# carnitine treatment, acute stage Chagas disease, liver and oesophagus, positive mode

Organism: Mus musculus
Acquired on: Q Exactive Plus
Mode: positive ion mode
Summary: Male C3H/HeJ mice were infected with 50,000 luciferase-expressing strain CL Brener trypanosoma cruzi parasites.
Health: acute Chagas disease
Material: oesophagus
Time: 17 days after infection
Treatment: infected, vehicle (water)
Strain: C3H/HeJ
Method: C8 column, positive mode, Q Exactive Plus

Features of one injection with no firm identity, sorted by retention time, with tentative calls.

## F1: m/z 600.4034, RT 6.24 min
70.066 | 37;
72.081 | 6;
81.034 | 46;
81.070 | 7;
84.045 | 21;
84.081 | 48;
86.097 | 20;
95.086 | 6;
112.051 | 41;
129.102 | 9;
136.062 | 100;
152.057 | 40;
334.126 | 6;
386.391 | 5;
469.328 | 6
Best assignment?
By mass alone: 112.051 C4H6N3O+, 95.086 C7H11+, 86.097 C5H12N+, 84.081 C5H10N+, 84.045 C4H6NO+, 81.070 C6H9+, 81.034 C5H5O+, 72.081 C4H10N+, 70.066 C4H8N+. Possible markers: 86.097 (leucine or isoleucine immonium), 84.081 (lysine or pipecolate immonium), 84.045 (glutamate or glutamine fragment).

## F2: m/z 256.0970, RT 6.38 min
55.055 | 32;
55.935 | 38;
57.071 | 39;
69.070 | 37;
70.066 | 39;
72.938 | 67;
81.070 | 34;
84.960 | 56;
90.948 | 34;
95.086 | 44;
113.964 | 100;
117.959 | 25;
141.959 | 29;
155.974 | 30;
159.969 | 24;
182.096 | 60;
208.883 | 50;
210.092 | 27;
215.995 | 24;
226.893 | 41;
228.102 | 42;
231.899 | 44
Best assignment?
Neutral losses: CO to 228.102, CH2O2 to 210.092, C2H2O3 to 182.096. By mass alone: 81.070 C6H9+, 70.066 C4H8N+, 69.070 C5H9+, 57.071 C4H9+, 55.055 C4H7+. Possible markers: 70.066 (proline immonium).

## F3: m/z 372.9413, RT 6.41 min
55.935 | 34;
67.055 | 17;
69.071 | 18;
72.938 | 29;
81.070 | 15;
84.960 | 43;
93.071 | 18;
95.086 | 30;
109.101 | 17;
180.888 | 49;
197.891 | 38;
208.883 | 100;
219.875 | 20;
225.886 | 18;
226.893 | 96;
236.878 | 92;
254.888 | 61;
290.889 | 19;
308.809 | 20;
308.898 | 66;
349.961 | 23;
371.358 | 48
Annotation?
Likely inorganic or metal-containing ion. Estimated probability 0.80.

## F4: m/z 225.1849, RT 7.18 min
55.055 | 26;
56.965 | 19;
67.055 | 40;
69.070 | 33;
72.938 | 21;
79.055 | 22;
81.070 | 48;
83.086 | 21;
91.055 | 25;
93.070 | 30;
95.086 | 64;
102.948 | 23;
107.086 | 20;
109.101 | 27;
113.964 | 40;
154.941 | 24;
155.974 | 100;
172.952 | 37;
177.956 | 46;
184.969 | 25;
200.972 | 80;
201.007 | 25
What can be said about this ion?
By mass alone: 109.101 C8H13+, 107.086 C8H11+, 95.086 C7H11+, 93.070 C7H9+, 83.086 C6H11+, 81.070 C6H9+, 79.055 C6H7+, 69.070 C5H9+, 67.055 C5H7+, 55.055 C4H7+.

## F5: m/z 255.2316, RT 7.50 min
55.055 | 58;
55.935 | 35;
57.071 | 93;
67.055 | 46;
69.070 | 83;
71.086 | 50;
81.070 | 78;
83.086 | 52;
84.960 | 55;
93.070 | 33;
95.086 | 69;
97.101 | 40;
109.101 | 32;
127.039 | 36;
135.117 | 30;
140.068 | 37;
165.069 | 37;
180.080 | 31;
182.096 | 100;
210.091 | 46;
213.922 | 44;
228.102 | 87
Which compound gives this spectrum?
The ion is C16H31O2+. Estimated probability 1.00.
Peaks: 55.055: C4H7+ | 57.071: C4H9+ | 67.055: C5H7+ | 69.070: C5H9+ | 71.086: C5H11+ | 81.070: C6H9+ | 83.086: C6H11+ | 93.070: C7H9+ | 95.086: C7H11+ | 97.101: C7H13+ | 109.101: C8H13+ | 135.117: C10H15+
